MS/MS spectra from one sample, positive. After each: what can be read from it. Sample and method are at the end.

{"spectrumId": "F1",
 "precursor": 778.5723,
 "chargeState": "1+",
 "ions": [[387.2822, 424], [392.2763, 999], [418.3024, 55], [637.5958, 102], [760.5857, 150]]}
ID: The ion is C45H81NO7P+. A better scan would help confirm this. It comes off at 50.3 min.

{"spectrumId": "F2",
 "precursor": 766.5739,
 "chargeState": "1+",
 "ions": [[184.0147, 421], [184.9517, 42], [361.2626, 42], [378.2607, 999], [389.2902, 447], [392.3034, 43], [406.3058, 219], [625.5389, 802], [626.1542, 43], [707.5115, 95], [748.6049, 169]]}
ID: Best ion formula, uncertain: C44H81NO7P+. A better scan would help confirm this. It comes off at 49.9 min.

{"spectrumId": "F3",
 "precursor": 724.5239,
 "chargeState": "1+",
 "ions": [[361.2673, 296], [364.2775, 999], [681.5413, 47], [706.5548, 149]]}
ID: Best ion formula, uncertain: C41H75NO7P+. Estimated probability 0.84. It comes off at 50.3 min.

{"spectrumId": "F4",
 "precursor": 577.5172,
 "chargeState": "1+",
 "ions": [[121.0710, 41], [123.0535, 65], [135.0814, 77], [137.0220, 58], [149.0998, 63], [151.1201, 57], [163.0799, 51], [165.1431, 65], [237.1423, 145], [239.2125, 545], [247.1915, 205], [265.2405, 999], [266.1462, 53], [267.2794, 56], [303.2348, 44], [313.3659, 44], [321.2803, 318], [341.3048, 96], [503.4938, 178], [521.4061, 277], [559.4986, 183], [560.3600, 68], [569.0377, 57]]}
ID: The ion is C37H69O4+. A better scan would help confirm this. It comes off at 51.1 min.

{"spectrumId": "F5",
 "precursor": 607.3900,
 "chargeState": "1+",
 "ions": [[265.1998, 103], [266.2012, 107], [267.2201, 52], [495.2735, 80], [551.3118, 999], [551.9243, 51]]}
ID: Best ion formula, uncertain: C38H56O4P+. A better scan would help confirm this. Much of the strong signal is not assigned to this ion. It comes off at 50.6 min.

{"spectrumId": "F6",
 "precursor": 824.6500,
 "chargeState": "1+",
 "ions": [[184.0152, 999, "C7H7NO3P+"], [184.9850, 133, "C3H6O7P+"], [682.6549, 41], [683.6465, 372, "C43H88O3P+"], [765.6064, 40]]}
ID: Best ion formula, uncertain: C48H91NO7P+. A better scan would help confirm this. Estimated probability 0.82. It comes off at 50.5 min.

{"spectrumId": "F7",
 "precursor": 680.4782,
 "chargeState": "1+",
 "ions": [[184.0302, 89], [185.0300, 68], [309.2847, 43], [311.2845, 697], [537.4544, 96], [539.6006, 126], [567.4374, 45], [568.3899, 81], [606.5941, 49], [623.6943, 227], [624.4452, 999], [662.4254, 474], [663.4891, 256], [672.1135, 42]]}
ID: Best ion formula, uncertain: C42H67NO4P+. This ion alone may not settle the call. Much of the strong signal is not assigned to this ion. It comes off at 50.0 min.

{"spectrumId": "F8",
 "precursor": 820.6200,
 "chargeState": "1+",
 "ions": [[184.0256, 793], [679.6042, 999, "C46H79O3+"], [761.5862, 147, "C46H82O6P+ (C2H5NO lost)"]]}
ID: Best ion formula, uncertain: C48H87NO7P+. Estimated probability 0.83. It comes off at 50.5 min.

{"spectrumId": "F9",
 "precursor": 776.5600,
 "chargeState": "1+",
 "ions": [[184.0147, 169, "C7H7NO3P+"], [385.2813, 352], [387.2916, 46], [390.2789, 116], [392.2834, 999], [591.5834, 53, "C43H75+"], [635.5726, 64, "C44H75O2+"], [733.5477, 80, "C44H78O6P+ (HNCO lost)"], [758.5906, 160]]}
ID: Best ion formula, uncertain: C45H79NO7P+. Estimated probability 0.78. It comes off at 50.1 min.

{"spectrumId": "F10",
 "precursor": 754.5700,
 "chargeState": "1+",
 "ions": [[363.2662, 320], [364.2330, 113], [391.3554, 51, "C26H47O2+"], [392.2704, 999], [393.2604, 118], [394.2536, 65], [613.5532, 357, "C41H73O3+"], [736.5784, 172]]}
ID: Ion C43H81NO7P+, likely [M+H]+ of C43H80NO7P; structure open. A better scan would help confirm this. Estimated probability 0.82. It comes off at 50.7 min.

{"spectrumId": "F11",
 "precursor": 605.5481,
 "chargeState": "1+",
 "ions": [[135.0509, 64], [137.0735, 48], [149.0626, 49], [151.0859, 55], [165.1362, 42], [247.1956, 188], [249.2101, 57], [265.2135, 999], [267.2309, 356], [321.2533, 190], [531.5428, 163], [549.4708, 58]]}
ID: Best ion formula, uncertain: C39H73O4+. A better scan would help confirm this. It comes off at 51.1 min.

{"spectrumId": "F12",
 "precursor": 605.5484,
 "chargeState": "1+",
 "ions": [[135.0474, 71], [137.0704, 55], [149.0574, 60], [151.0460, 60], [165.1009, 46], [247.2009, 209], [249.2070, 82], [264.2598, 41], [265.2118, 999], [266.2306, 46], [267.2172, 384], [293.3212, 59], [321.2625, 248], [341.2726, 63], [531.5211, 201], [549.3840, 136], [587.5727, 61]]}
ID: Best ion formula, uncertain: C39H73O4+. It comes off at 50.1 min.

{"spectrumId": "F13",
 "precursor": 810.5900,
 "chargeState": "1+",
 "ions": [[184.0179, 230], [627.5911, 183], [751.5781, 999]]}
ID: Best ion formula, uncertain: C46H83NO8P+. What was isolated is the M+2 isotope of that ion. It comes off at 49.8 min.

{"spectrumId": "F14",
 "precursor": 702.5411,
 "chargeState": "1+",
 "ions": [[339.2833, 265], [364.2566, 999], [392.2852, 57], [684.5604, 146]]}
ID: The ion is C39H77NO7P+. A better scan would help confirm this. Much of the strong signal is not assigned to this ion. It comes off at 50.8 min.

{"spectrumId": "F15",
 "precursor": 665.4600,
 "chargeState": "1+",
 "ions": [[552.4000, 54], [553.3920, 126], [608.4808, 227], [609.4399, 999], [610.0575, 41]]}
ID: [M+H]+ of C42H63O4P; best candidate, uncertain: Tris(2,4-di-tert-butylphenyl)phosphate, CC(C)(C)c1ccc(OP(=O)(Oc2ccc(C(C)(C)C)cc2C(C)(C)C)Oc2ccc(C(C)(C)C)cc2C(C)(C)C)c(C(C)(C)C)c1. What was isolated is the M+2 isotope of that ion. Estimated probability 0.51. It comes off at 51.1 min.

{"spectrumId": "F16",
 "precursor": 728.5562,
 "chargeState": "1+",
 "ions": [[337.2400, 237, "C23H31NO+•"], [339.2556, 189, "C23H33NO+•"], [364.2438, 133], [365.2697, 64, "C22H37O4+"], [390.2755, 868, "C20H41NO4P+"], [392.2827, 999], [710.5681, 246]]}
ID: Best ion formula, uncertain: C41H79NO7P+. Estimated probability 0.66. It comes off at 51.0 min.

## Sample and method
Organism or sample type: Homo sapiens
Instrument: LTQ Orbitrap Velos
Preparation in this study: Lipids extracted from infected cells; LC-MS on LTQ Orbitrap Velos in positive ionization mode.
Dose: MOI 5
Strain: 2B4
Method: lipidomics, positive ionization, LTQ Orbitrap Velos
Treatment: icSARS-CoV infection
Material: cells
Time: 12 h post-infection
Project: Lipidomics charactarization of SARS infected 2B4 cells positive ionization
